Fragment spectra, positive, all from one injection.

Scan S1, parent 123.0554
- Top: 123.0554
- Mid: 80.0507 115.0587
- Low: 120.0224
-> Losses from the precursor: HNCO to 80.0507. Best ion formula, uncertain: C6H7N2O+. RT 0.9 min.

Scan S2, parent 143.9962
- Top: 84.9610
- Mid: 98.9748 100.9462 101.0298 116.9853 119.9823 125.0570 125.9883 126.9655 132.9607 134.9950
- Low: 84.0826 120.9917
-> Reads as inorganic or metal-containing ion. RT 1.0 min.

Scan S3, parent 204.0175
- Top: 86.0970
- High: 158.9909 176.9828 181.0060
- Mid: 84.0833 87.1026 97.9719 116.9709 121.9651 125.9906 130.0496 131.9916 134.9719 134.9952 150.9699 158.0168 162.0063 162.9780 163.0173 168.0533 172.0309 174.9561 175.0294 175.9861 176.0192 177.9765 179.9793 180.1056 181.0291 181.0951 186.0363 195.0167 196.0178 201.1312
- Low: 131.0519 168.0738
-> Losses from the precursor: C2H4 to 175.9861, C2H2O to 162.0063. RT 0.9 min.

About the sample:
Organism or sample type: Mus musculus
Instrument: maXis
Health: NASH, obesity, HCC
Genotype: wild type
Extract: ethanol-water (9:1)
Strain: C57Bl/6
Method: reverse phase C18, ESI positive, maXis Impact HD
Time: 11 months
Antibiotics: none
Treatment: high-fat diet
Material: feces
Study: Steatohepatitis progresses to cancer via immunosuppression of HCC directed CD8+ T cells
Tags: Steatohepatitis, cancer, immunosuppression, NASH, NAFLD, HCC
